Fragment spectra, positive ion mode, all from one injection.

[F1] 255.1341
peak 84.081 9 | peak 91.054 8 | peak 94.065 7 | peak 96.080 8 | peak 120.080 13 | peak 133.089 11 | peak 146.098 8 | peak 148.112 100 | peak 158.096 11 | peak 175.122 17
C12H19N2O4+; most likely C12H18N2O4 as [M+H]+. No structure assigned. Observed at 2.4 min.
Peaks:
m/z 84.081 C5H10N+
m/z 91.054 C7H7+
m/z 94.065 C6H8N+
m/z 96.080 C6H10N+
m/z 120.080 C8H10N+
m/z 133.089 C9H11N+•
m/z 148.112 C10H14N+
m/z 158.096 C11H12N+
Structure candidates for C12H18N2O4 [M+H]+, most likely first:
pyrraline, NC(CCCCn1c(C=O)ccc1CO)C(=O)O: 0.30
other: 0.70

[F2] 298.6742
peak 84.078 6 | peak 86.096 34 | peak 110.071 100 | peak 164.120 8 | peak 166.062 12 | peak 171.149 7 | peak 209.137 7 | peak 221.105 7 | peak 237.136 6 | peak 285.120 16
Fragments with one fitting formula: 86.096 C5H12N+. Observed at 3.2 min.

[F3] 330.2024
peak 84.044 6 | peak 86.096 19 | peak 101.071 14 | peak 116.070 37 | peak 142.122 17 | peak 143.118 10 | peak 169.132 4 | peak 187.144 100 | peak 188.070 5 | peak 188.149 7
C15H28N3O5+; most likely C15H27N3O5 as [M+H]+. No structure assigned. Class: Carboxylic acids and derivatives. Observed at 3.4 min.
Peaks:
m/z 84.044 C4H6NO+
m/z 86.096 C5H12N+
m/z 101.071 C4H9N2O+
m/z 116.070 C5H10NO2+
m/z 142.122 C8H16NO+
m/z 143.118 C7H15N2O+
m/z 187.144 C9H19N2O2+
Structure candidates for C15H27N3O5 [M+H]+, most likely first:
Thr-Ile-Pro, CCC(C)C(NC(=O)C(N)C(C)O)C(=O)N1CCCC1C(=O)O: 0.11
Thr-Leu-Pro, CC(C)CC(NC(=O)C(N)C(C)O)C(=O)N1CCCC1C(=O)O: 0.05
other: 0.84

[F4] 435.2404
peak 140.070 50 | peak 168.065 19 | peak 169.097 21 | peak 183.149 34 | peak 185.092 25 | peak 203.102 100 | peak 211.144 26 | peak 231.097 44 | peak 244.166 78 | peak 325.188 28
Likely magnesium adduct ion: MgC15H38N3O8Na+. Observed at 3.2 min.

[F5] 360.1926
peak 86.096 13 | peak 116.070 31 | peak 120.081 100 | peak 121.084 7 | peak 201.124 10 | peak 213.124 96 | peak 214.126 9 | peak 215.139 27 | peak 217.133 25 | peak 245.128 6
[M+H]+ of C19H25N3O4; probably Phe-Pro-Pro, NC(Cc1ccccc1)C(=O)N1CCCC1C(=O)N1CCCC1C(=O)O or a near isomer. Observed at 3.8 min.
Peaks:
m/z 86.096 C5H12N+
m/z 116.070 C5H10NO2+
m/z 120.081 C8H10N+
m/z 201.124 C9H17N2O3+
m/z 213.124 C10H17N2O3+
m/z 215.139 C10H19N2O3+
m/z 217.133 C13H17N2O+
m/z 245.128 C14H17N2O2+
Structure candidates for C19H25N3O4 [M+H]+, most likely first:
Phe-Pro-Pro, NC(Cc1ccccc1)C(=O)N1CCCC1C(=O)N1CCCC1C(=O)O: 0.74
other: 0.26

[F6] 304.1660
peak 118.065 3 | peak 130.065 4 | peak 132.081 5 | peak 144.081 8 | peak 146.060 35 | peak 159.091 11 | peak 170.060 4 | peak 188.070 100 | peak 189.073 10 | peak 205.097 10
Tentatively Val-trp, CC(C)C(N)C(=O)NC(Cc1c[nH]c2ccccc12)C(=O)O or a related isomer (C16H21N3O3, [M+H]+). Observed at 3.7 min.
Peaks:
m/z 132.081 C9H10N+
m/z 144.081 C10H10N+
m/z 146.060 C9H8NO+
m/z 159.091 C10H11N2+
m/z 188.070 C11H10NO2+
m/z 205.097 C11H13N2O2+
Structure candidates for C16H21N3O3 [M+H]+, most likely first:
Val-trp, CC(C)C(N)C(=O)NC(Cc1c[nH]c2ccccc12)C(=O)O: 0.63
2-(2-aminopentanoylamino)-3-(1H-indol-3-yl)propanoic acid, CCCC(N)C(=O)NC(Cc1c[nH]c2ccccc12)C(=O)O: 0.07
tryptophylvaline, CC(C)C(NC(=O)C(N)Cc1c[nH]c2ccccc12)C(=O)O: 0.04
other: 0.26

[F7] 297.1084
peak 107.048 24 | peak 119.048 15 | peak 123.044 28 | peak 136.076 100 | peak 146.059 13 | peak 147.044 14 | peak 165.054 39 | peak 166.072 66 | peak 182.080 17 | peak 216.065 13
Tentatively Aspartyltyrosine, NC(CC(=O)O)C(=O)NC(Cc1ccc(O)cc1)C(=O)O or a related isomer (C13H16N2O6, [M+H]+). Observed at 1.3 min.
Peaks:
m/z 107.048 C7H7O+
m/z 119.048 C8H7O+
m/z 123.044 C7H7O2+
m/z 136.076 C8H10NO+
m/z 147.044 C9H7O2+
m/z 165.054 C9H9O3+
m/z 182.080 C9H12NO3+
m/z 216.065 C12H10NO3+
Structure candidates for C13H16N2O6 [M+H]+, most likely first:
Aspartyltyrosine, NC(CC(=O)O)C(=O)NC(Cc1ccc(O)cc1)C(=O)O: 0.39
NC(CC(=O)NC(Cc1ccc(O)cc1)C(=O)O)C(=O)O: 0.30
other: 0.31

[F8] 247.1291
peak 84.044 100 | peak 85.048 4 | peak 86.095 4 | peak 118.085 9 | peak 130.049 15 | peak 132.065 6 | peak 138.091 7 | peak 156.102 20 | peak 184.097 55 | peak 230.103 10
[M+H]+ of C10H18N2O5; best candidate, uncertain: gamma-glutamylvaline, CC(C)C(NC(=O)CCC(N)C(=O)O)C(=O)O. Observed at 1.2 min.
Peaks:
m/z 84.044 C4H6NO+
m/z 118.085 C5H12NO2+
m/z 130.049 C5H8NO3+
m/z 132.065 C5H10NO3+
m/z 138.091 C8H12NO+
m/z 156.102 C8H14NO2+
m/z 184.097 C9H14NO3+
Structure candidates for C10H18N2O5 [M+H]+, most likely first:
gamma-glutamylvaline, CC(C)C(NC(=O)CCC(N)C(=O)O)C(=O)O: 0.54
2-amino-5-[[(1S)-1-carboxybutyl]amino]-5-oxopentanoic acid, CCCC(NC(=O)CCC(N)C(=O)O)C(=O)O: 0.04
H-glu-val-oh, CC(C)C(NC(=O)C(N)CCC(=O)O)C(=O)O: 0.03
other: 0.39

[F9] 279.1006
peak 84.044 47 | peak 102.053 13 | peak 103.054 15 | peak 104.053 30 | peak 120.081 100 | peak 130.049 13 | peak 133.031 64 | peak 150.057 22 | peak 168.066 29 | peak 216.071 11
[M+H]+ of C10H18N2O5S; best candidate, uncertain: gamma-Glutamylmethionine, CSCCC(NC(=O)CCC(N)C(=O)O)C(=O)O. Observed at 1.2 min.
Peaks:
m/z 84.044 C4H6NO+
m/z 103.054 C8H7+
m/z 104.053 C4H10NS+
m/z 120.081 C8H10N+
m/z 130.049 C5H8NO3+
m/z 133.031 C5H9O2S+
m/z 150.057 C5H12NO2S+
m/z 168.066 C8H10NO3+
Structure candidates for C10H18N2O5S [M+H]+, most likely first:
gamma-Glutamylmethionine, CSCCC(NC(=O)CCC(N)C(=O)O)C(=O)O: 0.54
other: 0.46

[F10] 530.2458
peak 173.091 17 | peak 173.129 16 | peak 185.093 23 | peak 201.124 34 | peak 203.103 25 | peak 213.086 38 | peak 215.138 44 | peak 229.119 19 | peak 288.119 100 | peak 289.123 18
Best ion formula, uncertain: C22H36N5O10+. Observed at 3.3 min.
Peaks:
m/z 173.091 C7H13N2O3+
m/z 173.129 C8H17N2O2+
m/z 185.093 C8H13N2O3+
m/z 203.103 C8H15N2O4+
m/z 213.086 C9H13N2O4+
m/z 215.138 C10H19N2O3+
m/z 229.119 C10H17N2O4+
m/z 288.119 C11H18N3O6+
Structure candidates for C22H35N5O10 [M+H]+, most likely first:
CC(C)CC(NC(=O)C(N)CCC(=O)O)C(=O)N1CCCC1C(=O)NC(CC(=O)O)C(=O)NCC(=O)O (in silico): 0.06
CC(C)CC(NC(=O)CCC(N)C(=O)O)C(=O)NC(CC(=O)O)C(=O)N1CCCC1C(=O)NCC(=O)O (in silico): 0.06
other: 0.88

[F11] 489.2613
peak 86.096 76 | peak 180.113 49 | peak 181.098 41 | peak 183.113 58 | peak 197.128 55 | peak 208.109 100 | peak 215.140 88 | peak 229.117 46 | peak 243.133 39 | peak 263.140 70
Fragments with one fitting formula: 86.096 C5H12N+. Observed at 3.7 min.

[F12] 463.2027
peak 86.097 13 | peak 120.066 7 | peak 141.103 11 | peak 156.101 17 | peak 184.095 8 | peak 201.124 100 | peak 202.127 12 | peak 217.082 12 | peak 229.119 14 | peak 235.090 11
C18H31N4O10+; most likely C18H30N4O10 as [M+H]+. No structure assigned. Observed at 1.8 min.

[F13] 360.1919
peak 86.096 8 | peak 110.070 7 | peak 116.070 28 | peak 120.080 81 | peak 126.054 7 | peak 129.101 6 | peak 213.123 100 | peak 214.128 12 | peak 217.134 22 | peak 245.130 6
[M+H]+ of C19H25N3O4; probably Phe-Pro-Pro, NC(Cc1ccccc1)C(=O)N1CCCC1C(=O)N1CCCC1C(=O)O or a near isomer. Class: Polypeptides. Observed at 3.5 min.
Peaks:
m/z 86.096 C5H12N+
m/z 116.070 C5H10NO2+
m/z 120.080 C8H10N+
m/z 129.101 C6H13N2O+
m/z 213.123 C10H17N2O3+
m/z 217.134 C13H17N2O+
Structure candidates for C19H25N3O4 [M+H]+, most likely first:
Phe-Pro-Pro, NC(Cc1ccccc1)C(=O)N1CCCC1C(=O)N1CCCC1C(=O)O: 0.75
other: 0.25

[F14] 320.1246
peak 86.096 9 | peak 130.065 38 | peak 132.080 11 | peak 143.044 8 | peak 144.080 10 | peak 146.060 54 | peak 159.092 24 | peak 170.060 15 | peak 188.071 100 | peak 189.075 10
Tentatively aspartyltryptophan, NC(CC(=O)O)C(=O)NC(Cc1c[nH]c2ccccc12)C(=O)O or a related isomer (C15H17N3O5, [M+H]+). Observed at 3.5 min.
Peaks:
m/z 86.096 C5H12N+
m/z 130.065 C9H8N+
m/z 132.080 C9H10N+
m/z 144.080 C10H10N+
m/z 146.060 C9H8NO+
m/z 159.092 C10H11N2+
m/z 170.060 C11H8NO+
m/z 188.071 C11H10NO2+
Structure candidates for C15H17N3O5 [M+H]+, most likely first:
aspartyltryptophan, NC(CC(=O)O)C(=O)NC(Cc1c[nH]c2ccccc12)C(=O)O: 0.60
NC(CC(=O)NC(Cc1c[nH]c2ccccc12)C(=O)O)C(=O)O: 0.04
other: 0.36

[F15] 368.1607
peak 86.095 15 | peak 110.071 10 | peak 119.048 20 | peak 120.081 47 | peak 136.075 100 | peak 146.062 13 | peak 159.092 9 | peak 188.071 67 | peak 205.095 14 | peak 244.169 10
[M+H]+ of C20H21N3O4; probably YW dipeptide, NC(Cc1ccc(O)cc1)C(=O)NC(Cc1c[nH]c2ccccc12)C(=O)O or a near isomer. Class: Carboxylic acids and derivatives. Observed at 3.8 min.
Peaks:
m/z 86.095 C5H12N+
m/z 110.071 C5H8N3+
m/z 119.048 C8H7O+
m/z 120.081 C8H10N+
m/z 136.075 C8H10NO+
m/z 159.092 C10H11N2+
m/z 188.071 C11H10NO2+
Structure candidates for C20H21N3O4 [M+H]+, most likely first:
YW dipeptide, NC(Cc1ccc(O)cc1)C(=O)NC(Cc1c[nH]c2ccccc12)C(=O)O: 0.71
other: 0.29

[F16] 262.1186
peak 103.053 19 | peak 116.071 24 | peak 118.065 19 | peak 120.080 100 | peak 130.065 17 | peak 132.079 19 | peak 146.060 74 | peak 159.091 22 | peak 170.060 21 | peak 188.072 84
[M+H]+ of C13H15N3O3; probably Glycyl-tryptophan, NCC(=O)NC(Cc1c[nH]c2ccccc12)C(=O)O or a near isomer. Class: Carboxylic acids and derivatives. Observed at 3.4 min.
Peaks:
m/z 103.053 C8H7+
m/z 116.071 C5H10NO2+
m/z 118.065 C8H8N+
m/z 120.080 C8H10N+
m/z 130.065 C9H8N+
m/z 146.060 C9H8NO+
m/z 159.091 C10H11N2+
m/z 170.060 C11H8NO+
Structure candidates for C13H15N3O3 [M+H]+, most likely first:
Glycyl-tryptophan, NCC(=O)NC(Cc1c[nH]c2ccccc12)C(=O)O: 0.70
other: 0.30

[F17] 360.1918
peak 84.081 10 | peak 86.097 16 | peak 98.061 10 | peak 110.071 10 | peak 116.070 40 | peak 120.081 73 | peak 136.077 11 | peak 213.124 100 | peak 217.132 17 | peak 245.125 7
[M+H]+ of C19H25N3O4; probably Phe-Pro-Pro, NC(Cc1ccccc1)C(=O)N1CCCC1C(=O)N1CCCC1C(=O)O or a near isomer. Observed at 3.5 min.
Peaks:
m/z 84.081 C5H10N+
m/z 86.097 C5H12N+
m/z 110.071 C5H8N3+
m/z 116.070 C5H10NO2+
m/z 120.081 C8H10N+
m/z 213.124 C10H17N2O3+
Structure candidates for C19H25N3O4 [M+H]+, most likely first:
Phe-Pro-Pro, NC(Cc1ccccc1)C(=O)N1CCCC1C(=O)N1CCCC1C(=O)O: 0.73
other: 0.27

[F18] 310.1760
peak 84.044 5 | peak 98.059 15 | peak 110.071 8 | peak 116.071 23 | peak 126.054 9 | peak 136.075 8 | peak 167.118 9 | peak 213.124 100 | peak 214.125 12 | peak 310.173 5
Tentatively Pro-Pro-Pro, O=C(O)C1CCCN1C(=O)C1CCCN1C(=O)C1CCCN1 or a related isomer (C15H23N3O4, [M+H]+). This scan alone may not settle the call. Observed at 1.2 min.
Peaks:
m/z 84.044 C4H6NO+
m/z 98.059 C5H8NO+
m/z 110.071 C5H8N3+
m/z 116.071 C5H10NO2+
m/z 126.054 C6H8NO2+
m/z 136.075 C8H10NO+
m/z 167.118 C9H15N2O+
m/z 213.124 C10H17N2O3+
m/z 310.173 C15H24N3O4+ precursor
Structure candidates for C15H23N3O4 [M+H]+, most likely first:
Pro-Pro-Pro, O=C(O)C1CCCN1C(=O)C1CCCN1C(=O)C1CCCN1: 0.60
other: 0.40

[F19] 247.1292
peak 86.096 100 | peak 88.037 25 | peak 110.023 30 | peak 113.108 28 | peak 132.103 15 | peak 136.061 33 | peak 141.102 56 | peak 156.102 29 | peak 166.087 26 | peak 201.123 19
Tentatively aspartylleucine, CC(C)CC(NC(=O)C(N)CC(=O)O)C(=O)O or a related isomer (C10H18N2O5, [M+H]+). Observed at 1.5 min.
Peaks:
m/z 86.096 C5H12N+
m/z 110.023 C5H4NO2+
m/z 113.108 C6H13N2+
m/z 136.061 C4H10NO4+
m/z 141.102 C7H13N2O+
m/z 156.102 C8H14NO2+
m/z 166.087 C9H12NO2+
m/z 201.123 C9H17N2O3+
Structure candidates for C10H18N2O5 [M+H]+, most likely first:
aspartylleucine, CC(C)CC(NC(=O)C(N)CC(=O)O)C(=O)O: 0.62
Asp-Ile, CCC(C)C(NC(=O)C(N)CC(=O)O)C(=O)O: 0.08
other: 0.30

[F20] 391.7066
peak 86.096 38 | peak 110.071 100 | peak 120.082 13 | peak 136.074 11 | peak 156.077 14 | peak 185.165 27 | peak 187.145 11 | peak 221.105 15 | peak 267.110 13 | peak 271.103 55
Fragments with one fitting formula: 110.071 C5H8N3+, 86.096 C5H12N+. Observed at 3.4 min.

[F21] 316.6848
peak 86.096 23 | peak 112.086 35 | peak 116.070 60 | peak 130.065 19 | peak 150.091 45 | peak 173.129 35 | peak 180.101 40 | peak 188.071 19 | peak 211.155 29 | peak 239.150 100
Fragments with one fitting formula: 116.070 C5H10NO2+, 112.086 C5H10N3+. Observed at 3.4 min.

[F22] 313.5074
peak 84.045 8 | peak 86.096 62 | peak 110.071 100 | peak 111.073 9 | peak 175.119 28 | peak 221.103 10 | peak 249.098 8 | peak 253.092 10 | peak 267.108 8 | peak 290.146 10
Fragments with one fitting formula: 110.071 C5H8N3+, 86.096 C5H12N+. Observed at 3.2 min.

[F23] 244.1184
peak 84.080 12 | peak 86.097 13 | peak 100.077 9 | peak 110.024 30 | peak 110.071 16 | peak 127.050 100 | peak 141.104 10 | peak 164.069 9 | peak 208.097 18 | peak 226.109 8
Mass differences fit 2 H2O to 208.097. Fragments with one fitting formula: 110.071 C5H8N3+, 110.024 C5H4NO2+, 84.080 C5H10N+. Observed at 1.5 min.

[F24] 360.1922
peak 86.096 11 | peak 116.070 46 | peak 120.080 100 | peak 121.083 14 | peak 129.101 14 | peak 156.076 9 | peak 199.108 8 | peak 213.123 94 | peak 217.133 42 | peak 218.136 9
[M+H]+ of C19H25N3O4; probably Phe-Pro-Pro, NC(Cc1ccccc1)C(=O)N1CCCC1C(=O)N1CCCC1C(=O)O or a near isomer. Observed at 3.7 min.
Peaks:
m/z 86.096 C5H12N+
m/z 116.070 C5H10NO2+
m/z 120.080 C8H10N+
m/z 129.101 C6H13N2O+
m/z 156.076 C6H10N3O2+
m/z 199.108 C9H15N2O3+
m/z 213.123 C10H17N2O3+
m/z 217.133 C13H17N2O+
Structure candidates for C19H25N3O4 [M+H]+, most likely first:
Phe-Pro-Pro, NC(Cc1ccccc1)C(=O)N1CCCC1C(=O)N1CCCC1C(=O)O: 0.74
other: 0.26

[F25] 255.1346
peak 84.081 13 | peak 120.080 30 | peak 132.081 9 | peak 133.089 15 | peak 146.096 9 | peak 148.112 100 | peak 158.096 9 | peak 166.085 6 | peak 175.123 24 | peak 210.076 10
C12H19N2O4+; most likely C12H18N2O4 as [M+H]+. No structure assigned. Observed at 2.1 min.
Peaks:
m/z 84.081 C5H10N+
m/z 120.080 C8H10N+
m/z 132.081 C9H10N+
m/z 133.089 C9H11N+•
m/z 146.096 C10H12N+
m/z 148.112 C10H14N+
m/z 158.096 C11H12N+
m/z 166.085 C9H12NO2+
m/z 175.123 C11H15N2+
m/z 210.076 C10H12NO4+
Structure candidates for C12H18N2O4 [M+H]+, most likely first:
pyrraline, NC(CCCCn1c(C=O)ccc1CO)C(=O)O: 0.30
other: 0.70

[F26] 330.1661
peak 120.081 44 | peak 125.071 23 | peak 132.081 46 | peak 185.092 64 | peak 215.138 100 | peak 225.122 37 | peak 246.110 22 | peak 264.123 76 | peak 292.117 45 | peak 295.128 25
Tentatively Asp-Pro-Val, CC(C)C(NC(=O)C1CCCN1C(=O)C(N)CC(=O)O)C(=O)O or a related isomer (C14H23N3O6, [M+H]+). Observed at 1.6 min.
Peaks:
m/z 120.081 C8H10N+
m/z 125.071 C6H9N2O+
m/z 132.081 C9H10N+
m/z 185.092 C8H13N2O3+
m/z 215.138 C10H19N2O3+
m/z 295.128 C14H19N2O5+
Structure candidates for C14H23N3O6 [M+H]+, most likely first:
Asp-Pro-Val, CC(C)C(NC(=O)C1CCCN1C(=O)C(N)CC(=O)O)C(=O)O: 0.65
other: 0.35

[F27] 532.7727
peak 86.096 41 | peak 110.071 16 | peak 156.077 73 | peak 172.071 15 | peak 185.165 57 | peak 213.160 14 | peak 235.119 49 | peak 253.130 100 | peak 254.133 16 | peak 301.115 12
Fragments with one fitting formula: 172.071 C6H10N3O3+, 156.077 C6H10N3O2+, 86.096 C5H12N+. Observed at 3.4 min.

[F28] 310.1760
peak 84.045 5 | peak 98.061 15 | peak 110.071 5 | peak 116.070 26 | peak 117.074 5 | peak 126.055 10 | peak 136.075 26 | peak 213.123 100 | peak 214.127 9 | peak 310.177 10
Tentatively Pro-Pro-Pro, O=C(O)C1CCCN1C(=O)C1CCCN1C(=O)C1CCCN1 or a related isomer (C15H23N3O4, [M+H]+). This scan alone may not settle the call. Observed at 1.2 min.
Peaks:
m/z 84.045 C4H6NO+
m/z 98.061 C5H8NO+
m/z 110.071 C5H8N3+
m/z 116.070 C5H10NO2+
m/z 126.055 C6H8NO2+
m/z 136.075 C8H10NO+
m/z 213.123 C10H17N2O3+
m/z 310.177 C15H24N3O4+ precursor
Structure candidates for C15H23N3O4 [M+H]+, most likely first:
Pro-Pro-Pro, O=C(O)C1CCCN1C(=O)C1CCCN1C(=O)C1CCCN1: 0.58
other: 0.42

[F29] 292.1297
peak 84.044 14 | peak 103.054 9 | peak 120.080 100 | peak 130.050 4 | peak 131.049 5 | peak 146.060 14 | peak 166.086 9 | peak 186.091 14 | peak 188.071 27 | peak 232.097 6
Best ion formula, uncertain: C14H18N3O4+. Class: Carboxylic acids and derivatives. This scan alone may not settle the call. Observed at 3.3 min.
Peaks:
m/z 84.044 C4H6NO+
m/z 103.054 C8H7+
m/z 120.080 C8H10N+
m/z 131.049 C9H7O+
m/z 146.060 C9H8NO+
m/z 166.086 C9H12NO2+
m/z 186.091 C12H12NO+
m/z 188.071 C11H10NO2+
m/z 232.097 C13H14NO3+
Structure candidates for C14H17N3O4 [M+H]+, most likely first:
NC(CO)C(=O)NC(Cc1c[nH]c2ccccc12)C(=O)O: 0.30
Trp-Ser, NC(Cc1c[nH]c2ccccc12)C(=O)NC(CO)C(=O)O: 0.03
other: 0.67

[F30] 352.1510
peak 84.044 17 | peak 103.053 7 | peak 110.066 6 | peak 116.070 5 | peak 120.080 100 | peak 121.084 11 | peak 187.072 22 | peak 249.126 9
[M+H]+ of C16H21N3O6; probably Phe-Glu-Gly, NC(Cc1ccccc1)C(=O)NC(CCC(=O)O)C(=O)NCC(=O)O or a near isomer. Observed at 1.7 min.
Peaks:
m/z 84.044 C4H6NO+
m/z 116.070 C5H10NO2+
m/z 120.080 C8H10N+
Structure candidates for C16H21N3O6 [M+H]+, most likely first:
Phe-Glu-Gly, NC(Cc1ccccc1)C(=O)NC(CCC(=O)O)C(=O)NCC(=O)O: 0.76
other: 0.24

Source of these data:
Sample origin: Kyphosus
Instrument: maXis
Study design: Untargeted LC-MS/MS of digesta from gut subsections of Kyphosus fish (stomach, midgut, hindgut, pyloric caeca) to describe how gut metabolomes change along the gastrointestinal tract. The design is observational, with five fish sampled at several gut positions, paired with 16S microbiota profiling.
Method: polar C18, ESI positive, DDA, maXis HD
Gut section: midgut 1
Material: gut digesta
Extract: 50% MeOH/H2O
Data set: Fishgut Samples from Kona June 2019
Accession: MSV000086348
